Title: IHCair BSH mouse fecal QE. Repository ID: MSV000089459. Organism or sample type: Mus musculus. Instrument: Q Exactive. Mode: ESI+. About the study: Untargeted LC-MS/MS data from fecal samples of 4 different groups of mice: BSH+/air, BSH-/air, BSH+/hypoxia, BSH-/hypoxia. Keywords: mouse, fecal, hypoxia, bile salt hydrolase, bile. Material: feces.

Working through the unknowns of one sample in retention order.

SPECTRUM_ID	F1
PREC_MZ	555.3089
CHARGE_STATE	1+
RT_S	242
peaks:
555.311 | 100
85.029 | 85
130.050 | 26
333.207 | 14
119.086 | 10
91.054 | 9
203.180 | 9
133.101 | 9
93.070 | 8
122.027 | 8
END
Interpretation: Low-mass fragments fit 133.101 C10H13+, 130.050 C5H8NO3+, 119.086 C9H11+, 93.070 C7H9+, 91.054 C7H7+, 85.029 C4H5O2+. Candidate ion formulas, none certain: C28H47N2O7S+ 0.09.

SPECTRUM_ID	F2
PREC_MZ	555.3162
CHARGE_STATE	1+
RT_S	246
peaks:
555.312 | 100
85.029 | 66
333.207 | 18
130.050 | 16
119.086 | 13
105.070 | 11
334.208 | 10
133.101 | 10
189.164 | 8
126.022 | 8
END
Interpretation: Low-mass fragments fit 133.101 C10H13+, 130.050 C5H8NO3+, 119.086 C9H11+, 105.070 C8H9+, 85.029 C4H5O2+.

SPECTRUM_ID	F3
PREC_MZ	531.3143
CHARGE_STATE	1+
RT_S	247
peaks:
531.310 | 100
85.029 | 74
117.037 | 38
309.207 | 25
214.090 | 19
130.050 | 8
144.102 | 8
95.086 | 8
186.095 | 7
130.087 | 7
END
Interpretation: Low-mass fragments fit 144.102 C7H14NO2+, 130.087 C6H12NO2+, 130.050 C5H8NO3+, 95.086 C7H11+, 85.029 C4H5O2+.

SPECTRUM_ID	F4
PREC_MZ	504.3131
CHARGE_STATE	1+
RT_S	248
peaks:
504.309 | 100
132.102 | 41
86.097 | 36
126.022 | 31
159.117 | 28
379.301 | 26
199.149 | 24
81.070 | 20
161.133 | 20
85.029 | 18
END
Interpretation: Low-mass fragments fit 161.133 C12H17+, 159.117 C12H15+, 86.097 C5H12N+, 85.029 C4H5O2+, 81.070 C6H9+. Commonly read as 86.097 (leucine or isoleucine immonium), though other structures fit. Candidate ion formulas, none certain: C29H46NO4S+ 0.16. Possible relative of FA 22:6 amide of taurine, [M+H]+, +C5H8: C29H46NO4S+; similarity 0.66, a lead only.

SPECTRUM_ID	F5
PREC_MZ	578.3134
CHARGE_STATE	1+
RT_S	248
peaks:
524.281 | 100
148.004 | 83
560.301 | 60 C29H47NNaO6S+ (loss of H2O)
542.292 | 54
578.313 | 43 C29H49NNaO7S+ precursor
398.284 | 13
267.211 | 7
506.271 | 6
126.022 | 5 C2H8NO3S+
104.107 | 5 C5H14NO+
END
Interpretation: Ion C29H49NNaO7S+, likely [M+Na]+ of C29H49NO7S; structure open. Class: Steroids and steroid derivatives.
Candidates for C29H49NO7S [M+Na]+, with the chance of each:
  CC(=CCCC(C)C1CCC2C3C(O)CC4CC(O)CCC4(C)C3CC(O)C12C)C(=O)NCCS(=O)(=O)O (in silico): 0.10
  something else: 0.90

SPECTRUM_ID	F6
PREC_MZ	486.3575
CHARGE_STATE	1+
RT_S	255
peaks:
427.246 | 100
132.102 | 64 C6H14NO2+
445.258 | 52
86.097 | 48 C5H12N+
337.253 | 33 C24H33O+ (loss of C6H15NO3)
468.347 | 24 C30H46NO3+ (loss of H2O)
486.359 | 21 C30H48NO4+ precursor
319.243 | 19
197.081 | 18 C10H13O4+
159.117 | 12 C12H15+
END
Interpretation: Ion formula C30H48NO4+; adduct and structure open. Class: Steroids and steroid derivatives.

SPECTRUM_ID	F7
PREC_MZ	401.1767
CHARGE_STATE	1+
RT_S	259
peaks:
383.166 | 100 C21H28NaO3S+ (loss of H2O)
401.178 | 61 C21H30NaO4S+ precursor
383.216 | 5
END
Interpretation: Ion C21H30NaO4S+, likely [M+Na]+ of C21H30O4S; structure open. This ion alone may not settle the call.

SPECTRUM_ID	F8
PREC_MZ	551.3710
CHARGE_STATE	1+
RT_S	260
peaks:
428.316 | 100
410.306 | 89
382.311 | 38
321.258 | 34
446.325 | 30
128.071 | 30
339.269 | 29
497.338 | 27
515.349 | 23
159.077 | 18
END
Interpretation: Neutral losses: 2 H2O to 515.349. Candidate ion formulas, none certain: C30H51N2O7+ 0.66. If right, neutral C30H50N2O7, [M+H]+. Assuming C30H51N2O7+: peaks explained: 515.349 C30H47N2O5+, 497.338 C30H45N2O4+, 428.316 C27H42NO3+, 410.306 C27H40NO2+, 382.311 C26H40NO+, 339.269 C24H35O+, 159.077 C6H11N2O3+, 128.071 C6H10NO2+.

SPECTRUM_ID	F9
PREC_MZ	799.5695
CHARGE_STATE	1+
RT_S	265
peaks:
373.274 | 100 C24H37O3+
355.264 | 62 C24H35O2+
391.210 | 15
247.169 | 10 C16H23O2+
337.253 | 6 C24H33O+
261.185 | 6 C17H25O2+
159.117 | 5 C12H15+
147.117 | 5 C11H15+
213.164 | 4 C16H21+
199.149 | 4
END
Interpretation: Ion formula probably C48H79O9+. This ion alone may not settle the call.

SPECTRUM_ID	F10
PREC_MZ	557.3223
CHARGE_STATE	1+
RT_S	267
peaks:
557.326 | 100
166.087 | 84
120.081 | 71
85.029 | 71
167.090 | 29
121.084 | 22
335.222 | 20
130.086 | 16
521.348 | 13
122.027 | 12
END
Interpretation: Low-mass fragments fit 130.086 C6H12NO2+, 120.081 C8H10N+, 85.029 C4H5O2+. Commonly read as 120.081 (phenylalanine immonium), though other structures fit.

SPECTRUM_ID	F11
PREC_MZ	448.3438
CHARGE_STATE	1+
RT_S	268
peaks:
413.306 | 100 C27H41O3+ (loss of H2O + NH3)
395.295 | 45 C27H39O2+ (loss of 2 H2O + NH3)
133.065 | 14 C9H9O+
119.086 | 14 C9H11+
229.159 | 14 C16H21O+
377.285 | 13 C27H37O+ (loss of H9NO3)
269.191 | 12
95.086 | 10 C7H11+
109.101 | 9 C8H13+
133.101 | 9 C10H13+
END
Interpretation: Tentatively CC(CCCC(C)C1CCC2C3C(O)CC4=CC(=O)CCC4(C)C3CCC12C)C(=O)O or a related isomer (C27H42O4, [M+NH4]+). Class: Steroids and steroid derivatives.
Candidates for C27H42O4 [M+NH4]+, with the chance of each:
  CC(CCCC(C)C1CCC2C3C(O)CC4=CC(=O)CCC4(C)C3CCC12C)C(=O)O: 0.27
  something else: 0.73

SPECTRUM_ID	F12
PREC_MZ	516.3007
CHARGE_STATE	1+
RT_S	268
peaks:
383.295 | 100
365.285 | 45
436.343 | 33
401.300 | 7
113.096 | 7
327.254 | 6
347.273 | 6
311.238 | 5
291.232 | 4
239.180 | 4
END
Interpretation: Ion formula probably C26H46NO7S+.

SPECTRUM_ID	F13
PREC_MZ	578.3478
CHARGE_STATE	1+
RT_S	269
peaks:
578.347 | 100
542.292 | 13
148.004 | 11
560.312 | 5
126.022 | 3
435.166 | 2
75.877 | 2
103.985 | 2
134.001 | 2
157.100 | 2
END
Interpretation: Ion formula C33H49NNaO6+; adduct and structure open. This ion alone may not settle the call.

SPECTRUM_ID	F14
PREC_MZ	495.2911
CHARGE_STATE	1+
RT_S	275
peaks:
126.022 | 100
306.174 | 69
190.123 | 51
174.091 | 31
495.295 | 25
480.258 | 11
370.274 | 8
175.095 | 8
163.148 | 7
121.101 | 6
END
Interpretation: Low-mass fragments fit 163.148 C12H19+, 121.101 C9H13+.

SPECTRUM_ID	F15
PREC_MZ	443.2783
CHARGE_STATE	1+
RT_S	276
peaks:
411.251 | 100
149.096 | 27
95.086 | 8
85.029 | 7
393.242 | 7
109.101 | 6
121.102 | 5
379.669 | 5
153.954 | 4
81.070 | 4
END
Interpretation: Neutral losses: CH4O to 411.251. Low-mass fragments fit 109.101 C8H13+, 95.086 C7H11+, 85.029 C4H5O2+.
